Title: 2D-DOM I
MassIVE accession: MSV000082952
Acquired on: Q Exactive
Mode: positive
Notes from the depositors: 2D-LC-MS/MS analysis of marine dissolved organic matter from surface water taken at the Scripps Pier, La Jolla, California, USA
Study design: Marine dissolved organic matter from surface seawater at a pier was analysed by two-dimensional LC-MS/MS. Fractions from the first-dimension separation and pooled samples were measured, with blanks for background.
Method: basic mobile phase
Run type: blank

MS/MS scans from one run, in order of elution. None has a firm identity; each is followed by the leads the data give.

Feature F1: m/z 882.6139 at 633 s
mass=87.045, height=100 "C4H7O2+"; mass=89.060, height=80 "C4H9O2+"; mass=117.091, height=15 "C6H13O2+"; mass=119.049, height=6 "C8H7O+"; mass=119.086, height=8 "C9H11+"; mass=121.065, height=35 "C8H9O+"; mass=129.091, height=9 "C7H13O2+"; mass=131.070, height=33 "C6H11O3+"; mass=133.086, height=58 "C6H13O3+"; mass=135.081, height=12 "C9H11O+"; mass=147.081, height=41 "C10H11O+"; mass=149.096, height=18 "C10H13O+"; mass=150.068, height=6; mass=159.117, height=7 "C12H15+"; mass=163.112, height=8 "C11H15O+"; mass=165.091, height=20 "C10H13O2+"; mass=167.107, height=7 "C10H15O2+"; mass=175.097, height=24 "C8H15O4+"; mass=177.112, height=14 "C8H17O4+"; mass=177.127, height=7 "C12H17O+"; mass=191.107, height=11 "C12H15O2+"; mass=193.123, height=7 "C12H17O2+"; mass=211.132, height=6; mass=219.122, height=7 "C10H19O5+"; mass=233.190, height=89 "C16H25O+"; mass=235.133, height=6 "C14H19O3+"; mass=247.205, height=9 "C17H27O+"; mass=259.206, height=14 "C18H27O+"; mass=275.235, height=7; mass=277.216, height=96 "C18H29O2+"; mass=303.232, height=8 "C20H31O2+"; mass=319.227, height=8 "C20H31O3+"; mass=321.243, height=12 "C20H33O3+"; mass=447.347, height=5 "C28H47O4+"; mass=731.492, height=6; mass=882.615, height=17 "C45H88NO15+ precursor"
Assignment: Tentative composition C45H88NO15+. Confidence 0.51.

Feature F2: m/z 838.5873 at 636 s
mass=87.045, height=93 "C4H7O2+"; mass=89.060, height=80 "C4H9O2+"; mass=92.069, height=5; mass=97.065, height=6 "C6H9O+"; mass=107.071, height=6 "C4H11O3+"; mass=117.091, height=8 "C6H13O2+"; mass=121.065, height=30 "C8H9O+"; mass=123.080, height=6 "C8H11O+"; mass=129.091, height=7 "C7H13O2+"; mass=131.070, height=48 "C6H11O3+"; mass=133.086, height=54 "C6H13O3+"; mass=147.080, height=43 "C10H11O+"; mass=149.096, height=17 "C10H13O+"; mass=159.117, height=7 "C12H15+"; mass=163.112, height=7 "C11H15O+"; mass=165.091, height=25 "C10H13O2+"; mass=175.096, height=32 "C8H15O4+"; mass=177.112, height=15 "C8H17O4+"; mass=177.128, height=11 "C12H17O+"; mass=179.106, height=7 "C11H15O2+"; mass=191.106, height=12 "C12H15O2+"; mass=209.116, height=6; mass=219.122, height=6; mass=233.190, height=71 "C16H25O+"; mass=235.133, height=6 "C14H19O3+"; mass=246.738, height=5; mass=247.205, height=9 "C17H27O+"; mass=255.160, height=10 "C14H23O4+"; mass=257.718, height=6; mass=259.206, height=12 "C18H27O+"; mass=277.216, height=100 "C18H29O2+"; mass=288.289, height=6; mass=319.228, height=9 "C20H31O3+"; mass=321.241, height=17; mass=573.161, height=5; mass=838.579, height=11
Assignment: Tentative composition C43H84NO14+. Confidence 0.67.

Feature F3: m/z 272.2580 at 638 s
mass=86.061, height=6 "C4H8NO+"; mass=100.076, height=14 "C5H10NO+"; mass=254.248, height=100 "C16H32NO+"; mass=272.258, height=35 "C16H34NO2+ precursor"
Assignment: Ion C16H34NO2+, likely [M+H]+ of C16H33NO2; structure open. Confidence 0.81.
Chance of each structure for C16H33NO2 [M+H]+: CCCCCCCCCCCCN1CCOC(O)C1 (in silico) (11%); none of these (89%)

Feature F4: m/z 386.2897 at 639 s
mass=81.071, height=37 "C6H9+"; mass=93.070, height=19 "C7H9+"; mass=95.086, height=34 "C7H11+"; mass=107.086, height=30 "C8H11+"; mass=109.101, height=25 "C8H13+"; mass=121.101, height=40 "C9H13+"; mass=131.085, height=22 "C10H11+"; mass=133.102, height=26 "C10H13+"; mass=135.117, height=38 "C10H15+"; mass=145.101, height=19 "C11H13+"; mass=147.117, height=15 "C11H15+"; mass=149.133, height=15 "C11H17+"; mass=151.112, height=18 "C10H15O+"; mass=161.096, height=23 "C11H13O+"; mass=163.112, height=13 "C11H15O+"; mass=175.112, height=20 "C12H15O+"; mass=207.138, height=13 "C13H19O2+"; mass=213.164, height=25; mass=215.179, height=14; mass=223.149, height=14; mass=231.175, height=19; mass=241.159, height=26; mass=255.174, height=20 "C18H23O+"; mass=259.169, height=100; mass=273.185, height=56 "C18H25O2+"; mass=277.181, height=27; mass=277.216, height=34 "C18H29O2+"; mass=287.201, height=36 "C19H27O2+"; mass=291.196, height=19 "C18H27O3+"; mass=301.216, height=14 "C20H29O2+"; mass=305.211, height=46; mass=319.227, height=22 "C20H31O3+"; mass=323.221, height=35; mass=325.329, height=15; mass=337.237, height=20; mass=369.126, height=28
Assignment: Ion C21H40NO5+, likely [M+NH4]+ of C21H36O5; structure open. Confidence 0.77.

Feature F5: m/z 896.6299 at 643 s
mass=85.065, height=4 "C5H9O+"; mass=87.045, height=100 "C4H7O2+"; mass=89.060, height=60 "C4H9O2+"; mass=117.091, height=12 "C6H13O2+"; mass=119.049, height=6 "C8H7O+"; mass=119.086, height=5 "C9H11+"; mass=121.065, height=29 "C8H9O+"; mass=129.091, height=5 "C7H13O2+"; mass=131.070, height=30 "C6H11O3+"; mass=133.086, height=43 "C6H13O3+"; mass=135.080, height=10 "C9H11O+"; mass=147.081, height=34 "C10H11O+"; mass=149.096, height=14 "C10H13O+"; mass=159.117, height=4 "C12H15+"; mass=163.111, height=8 "C11H15O+"; mass=165.091, height=19 "C10H13O2+"; mass=167.107, height=6 "C10H15O2+"; mass=175.097, height=21 "C8H15O4+"; mass=177.112, height=13 "C8H17O4+"; mass=177.128, height=6 "C12H17O+"; mass=191.107, height=10 "C12H15O2+"; mass=193.123, height=8 "C12H17O2+"; mass=211.133, height=6 "C12H19O3+"; mass=219.123, height=5 "C10H19O5+"; mass=233.190, height=76 "C16H25O+"; mass=235.133, height=6 "C14H19O3+"; mass=247.206, height=6 "C17H27O+"; mass=255.159, height=5 "C14H23O4+"; mass=259.206, height=11 "C18H27O+"; mass=275.201, height=4 "C18H27O2+"; mass=275.236, height=6; mass=277.216, height=87 "C18H29O2+"; mass=303.232, height=7 "C20H31O2+"; mass=319.227, height=7 "C20H31O3+"; mass=321.242, height=11; mass=896.631, height=10 "C46H90NO15+ precursor"
Assignment: Tentative composition C46H90NO15+. Confidence 0.51.

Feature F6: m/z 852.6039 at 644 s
mass=87.045, height=100 "C4H7O2+"; mass=89.060, height=59 "C4H9O2+"; mass=93.070, height=5 "C7H9+"; mass=117.091, height=11 "C6H13O2+"; mass=119.049, height=7 "C8H7O+"; mass=119.086, height=6 "C9H11+"; mass=121.065, height=37 "C8H9O+"; mass=129.091, height=6 "C7H13O2+"; mass=131.070, height=37 "C6H11O3+"; mass=133.086, height=47 "C6H13O3+"; mass=135.080, height=11 "C9H11O+"; mass=147.080, height=37 "C10H11O+"; mass=149.096, height=20 "C10H13O+"; mass=161.096, height=6 "C11H13O+"; mass=163.112, height=10 "C11H15O+"; mass=165.091, height=21 "C10H13O2+"; mass=175.097, height=25 "C8H15O4+"; mass=177.112, height=15 "C8H17O4+"; mass=177.128, height=7 "C12H17O+"; mass=191.107, height=11 "C12H15O2+"; mass=193.123, height=8 "C12H17O2+"; mass=209.117, height=6 "C12H17O3+"; mass=211.133, height=6 "C12H19O3+"; mass=219.123, height=9 "C10H19O5+"; mass=233.190, height=87 "C16H25O+"; mass=247.205, height=7 "C17H27O+"; mass=259.206, height=15 "C18H27O+"; mass=275.201, height=6 "C18H27O2+"; mass=275.237, height=7 "C19H31O+"; mass=277.216, height=93 "C18H29O2+"; mass=303.232, height=8 "C20H31O2+"; mass=319.227, height=6 "C20H31O3+"; mass=321.242, height=14 "C20H33O3+"; mass=447.346, height=5; mass=643.442, height=6; mass=852.606, height=9 "C44H86NO14+ precursor"
Assignment: Tentative composition C44H86NO14+. Confidence 0.55.

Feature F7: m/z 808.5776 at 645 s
mass=87.045, height=100 "C4H7O2+"; mass=89.060, height=56 "C4H9O2+"; mass=117.091, height=8 "C6H13O2+"; mass=119.049, height=7 "C8H7O+"; mass=119.086, height=6 "C9H11+"; mass=121.065, height=34 "C8H9O+"; mass=131.070, height=41 "C6H11O3+"; mass=133.086, height=42 "C6H13O3+"; mass=135.081, height=8 "C9H11O+"; mass=147.080, height=36 "C10H11O+"; mass=149.096, height=19 "C10H13O+"; mass=161.096, height=6 "C11H13O+"; mass=163.112, height=9 "C11H15O+"; mass=165.091, height=18 "C10H13O2+"; mass=167.107, height=6 "C10H15O2+"; mass=175.097, height=29 "C8H15O4+"; mass=177.112, height=12 "C8H17O4+"; mass=177.128, height=6 "C12H17O+"; mass=191.107, height=11 "C12H15O2+"; mass=193.123, height=9 "C12H17O2+"; mass=211.133, height=6 "C12H19O3+"; mass=219.123, height=8 "C10H19O5+"; mass=233.190, height=81 "C16H25O+"; mass=235.133, height=7 "C14H19O3+"; mass=247.206, height=8 "C17H27O+"; mass=255.159, height=9 "C14H23O4+"; mass=259.205, height=14 "C18H27O+"; mass=275.201, height=6 "C18H27O2+"; mass=275.237, height=8 "C19H31O+"; mass=277.216, height=100 "C18H29O2+"; mass=303.232, height=7 "C20H31O2+"; mass=319.227, height=6 "C20H31O3+"; mass=321.242, height=13 "C20H33O3+"; mass=487.291, height=6; mass=599.415, height=7; mass=808.578, height=10 "C42H82NO13+ precursor"
Assignment: Ion C42H82NO13+, likely [M+NH4]+ of C42H78O13; structure open. Confidence 0.84.
Chance of each structure for C42H78O13 [M+NH4]+: CCCCCCCCc1ccc(OCCOCCOCCOCCOCCOCCOCCOCCOCCOCCOCCOCCOCCCC)cc1 (7%); CC(C)CCCCC(CC(C)C)c1ccc(OCCOCCOCCOCCOCCOCCOCCOCCOCCOCCOCCOCCO)cc1 (3%); none of these (90%)

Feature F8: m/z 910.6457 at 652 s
mass=87.045, height=96 "C4H7O2+"; mass=89.060, height=61 "C4H9O2+"; mass=93.070, height=8 "C7H9+"; mass=117.091, height=15 "C6H13O2+"; mass=119.050, height=6 "C8H7O+"; mass=119.086, height=6 "C9H11+"; mass=121.065, height=34 "C8H9O+"; mass=129.091, height=5 "C7H13O2+"; mass=131.070, height=46 "C6H11O3+"; mass=133.086, height=50 "C6H13O3+"; mass=135.080, height=10 "C9H11O+"; mass=135.117, height=8 "C10H15+"; mass=147.080, height=38 "C10H11O+"; mass=149.096, height=17 "C10H13O+"; mass=150.068, height=6; mass=163.112, height=10 "C11H15O+"; mass=165.091, height=20 "C10H13O2+"; mass=175.097, height=27 "C8H15O4+"; mass=177.112, height=13 "C8H17O4+"; mass=177.127, height=7 "C12H17O+"; mass=191.107, height=7 "C12H15O2+"; mass=193.122, height=13 "C12H17O2+"; mass=211.134, height=7 "C12H19O3+"; mass=233.190, height=80 "C16H25O+"; mass=235.133, height=6 "C14H19O3+"; mass=247.206, height=8 "C17H27O+"; mass=259.205, height=11; mass=275.239, height=7; mass=277.216, height=100 "C18H29O2+"; mass=299.186, height=5 "C16H27O5+"; mass=303.233, height=7 "C20H31O2+"; mass=319.227, height=7 "C20H31O3+"; mass=321.243, height=11 "C20H33O3+"; mass=447.349, height=7 "C28H47O4+"; mass=643.440, height=6; mass=910.638, height=12 "C47H92NO15+ precursor"
Assignment: Tentative composition C47H92NO15+. Confidence 0.51.

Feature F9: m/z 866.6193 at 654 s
mass=85.065, height=5 "C5H9O+"; mass=87.045, height=91 "C4H7O2+"; mass=89.060, height=58 "C4H9O2+"; mass=91.055, height=6 "C7H7+"; mass=117.091, height=11 "C6H13O2+"; mass=119.049, height=7 "C8H7O+"; mass=121.065, height=37 "C8H9O+"; mass=131.070, height=36 "C6H11O3+"; mass=133.086, height=39 "C6H13O3+"; mass=135.080, height=11 "C9H11O+"; mass=147.080, height=34 "C10H11O+"; mass=149.096, height=18 "C10H13O+"; mass=150.068, height=5; mass=159.117, height=5 "C12H15+"; mass=163.112, height=9 "C11H15O+"; mass=165.091, height=15 "C10H13O2+"; mass=175.097, height=25 "C8H15O4+"; mass=177.112, height=12 "C8H17O4+"; mass=177.128, height=8 "C12H17O+"; mass=191.107, height=11 "C12H15O2+"; mass=193.123, height=8 "C12H17O2+"; mass=209.118, height=6 "C12H17O3+"; mass=219.123, height=8 "C10H19O5+"; mass=233.190, height=75 "C16H25O+"; mass=235.133, height=7 "C14H19O3+"; mass=247.206, height=7 "C17H27O+"; mass=255.161, height=12 "C14H23O4+"; mass=259.205, height=11 "C18H27O+"; mass=275.238, height=9 "C19H31O+"; mass=277.216, height=100 "C18H29O2+"; mass=319.228, height=7 "C20H31O3+"; mass=321.242, height=12; mass=447.347, height=5 "C28H47O4+"; mass=487.288, height=6; mass=599.415, height=5; mass=866.618, height=11 "C45H88NO14+ precursor"
Assignment: Tentative composition C45H88NO14+. Confidence 0.54.

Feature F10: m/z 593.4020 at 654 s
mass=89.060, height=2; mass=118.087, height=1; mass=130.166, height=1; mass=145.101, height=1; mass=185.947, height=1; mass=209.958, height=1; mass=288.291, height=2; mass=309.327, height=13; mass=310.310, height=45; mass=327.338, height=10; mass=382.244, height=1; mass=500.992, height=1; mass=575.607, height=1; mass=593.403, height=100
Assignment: Ion formula C32H58NaO8+; adduct and structure open. This ion alone may not settle the call.

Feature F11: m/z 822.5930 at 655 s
mass=87.045, height=100 "C4H7O2+"; mass=89.060, height=54 "C4H9O2+"; mass=117.091, height=12 "C6H13O2+"; mass=119.049, height=7 "C8H7O+"; mass=121.065, height=35 "C8H9O+"; mass=123.080, height=6 "C8H11O+"; mass=131.070, height=43 "C6H11O3+"; mass=133.086, height=42 "C6H13O3+"; mass=135.080, height=11 "C9H11O+"; mass=147.080, height=38 "C10H11O+"; mass=149.096, height=19 "C10H13O+"; mass=161.096, height=8 "C11H13O+"; mass=163.112, height=12 "C11H15O+"; mass=165.091, height=17 "C10H13O2+"; mass=175.097, height=28 "C8H15O4+"; mass=177.112, height=14 "C8H17O4+"; mass=177.128, height=7 "C12H17O+"; mass=191.107, height=12 "C12H15O2+"; mass=193.123, height=10 "C12H17O2+"; mass=209.117, height=6 "C12H17O3+"; mass=211.133, height=10 "C12H19O3+"; mass=219.122, height=6; mass=233.190, height=83 "C16H25O+"; mass=235.133, height=5 "C14H19O3+"; mass=247.205, height=7; mass=249.149, height=5 "C15H21O3+"; mass=255.159, height=5; mass=259.206, height=11 "C18H27O+"; mass=275.237, height=8 "C19H31O+"; mass=277.216, height=95 "C18H29O2+"; mass=299.185, height=8; mass=303.232, height=10 "C20H31O2+"; mass=321.243, height=26 "C20H33O3+"; mass=443.263, height=12; mass=555.388, height=10; mass=822.594, height=10 "C43H84NO13+ precursor"
Assignment: Ion C43H84NO13+, likely [M+NH4]+ of C43H80O13; structure open. Confidence 0.79.

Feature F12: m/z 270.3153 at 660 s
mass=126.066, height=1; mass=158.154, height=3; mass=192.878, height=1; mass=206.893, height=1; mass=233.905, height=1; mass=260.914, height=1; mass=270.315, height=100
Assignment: Tentative composition C18H40N+.

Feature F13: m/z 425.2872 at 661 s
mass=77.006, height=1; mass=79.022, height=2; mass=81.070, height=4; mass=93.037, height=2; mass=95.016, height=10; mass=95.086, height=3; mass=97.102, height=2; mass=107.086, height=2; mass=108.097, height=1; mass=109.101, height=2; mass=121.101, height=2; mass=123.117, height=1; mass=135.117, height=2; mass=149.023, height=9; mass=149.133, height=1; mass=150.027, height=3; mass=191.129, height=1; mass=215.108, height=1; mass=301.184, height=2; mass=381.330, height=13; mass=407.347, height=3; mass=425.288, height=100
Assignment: Tentative composition C22H42NaO6+.

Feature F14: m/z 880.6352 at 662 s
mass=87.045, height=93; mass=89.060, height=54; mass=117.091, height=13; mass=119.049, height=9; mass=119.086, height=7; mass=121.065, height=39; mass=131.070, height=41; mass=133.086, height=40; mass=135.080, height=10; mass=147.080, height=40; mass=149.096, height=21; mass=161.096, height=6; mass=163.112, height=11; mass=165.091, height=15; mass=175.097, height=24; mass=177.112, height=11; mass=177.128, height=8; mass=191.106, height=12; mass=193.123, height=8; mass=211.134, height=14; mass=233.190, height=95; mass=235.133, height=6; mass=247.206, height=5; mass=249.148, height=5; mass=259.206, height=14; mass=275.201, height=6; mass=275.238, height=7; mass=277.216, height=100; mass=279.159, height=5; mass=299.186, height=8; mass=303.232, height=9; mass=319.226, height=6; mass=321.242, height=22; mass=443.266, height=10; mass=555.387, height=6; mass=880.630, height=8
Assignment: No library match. No formula scored well. Fragments with one fitting formula: 163.112 C11H15O+, 149.096 C10H13O+, 147.080 C10H11O+, 135.080 C9H11O+, 133.086 C6H13O3+, 131.070 C6H11O3+, 121.065 C8H9O+, 119.086 C9H11+, 117.091 C6H13O2+, 89.060 C4H9O2+, 87.045 C4H7O2+. Often a marker: 133.086 (polyethylene glycol unit), 89.060 (polyethylene glycol unit); isomers are possible.

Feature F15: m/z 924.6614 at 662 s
mass=87.045, height=100 "C4H7O2+"; mass=89.060, height=52 "C4H9O2+"; mass=108.888, height=5; mass=117.091, height=11 "C6H13O2+"; mass=121.065, height=29 "C8H9O+"; mass=129.091, height=9 "C7H13O2+"; mass=131.070, height=28 "C6H11O3+"; mass=133.086, height=47 "C6H13O3+"; mass=135.081, height=7 "C9H11O+"; mass=147.080, height=32 "C10H11O+"; mass=149.096, height=19 "C10H13O+"; mass=161.096, height=5 "C11H13O+"; mass=163.112, height=9 "C11H15O+"; mass=165.091, height=21 "C10H13O2+"; mass=167.107, height=5 "C10H15O2+"; mass=175.097, height=23 "C8H15O4+"; mass=177.113, height=20 "C8H17O4+"; mass=183.979, height=5; mass=191.107, height=14 "C12H15O2+"; mass=193.123, height=6 "C12H17O2+"; mass=209.117, height=10 "C12H17O3+"; mass=211.134, height=6 "C12H19O3+"; mass=219.123, height=10 "C10H19O5+"; mass=233.190, height=88 "C16H25O+"; mass=235.132, height=5; mass=255.161, height=9; mass=259.207, height=9 "C18H27O+"; mass=275.199, height=5; mass=275.237, height=6 "C19H31O+"; mass=277.216, height=96 "C18H29O2+"; mass=303.230, height=7; mass=319.226, height=6; mass=321.241, height=11; mass=552.544, height=5; mass=592.118, height=6; mass=767.456, height=5
Assignment: Tentative composition C48H94NO15+. Confidence 0.51.
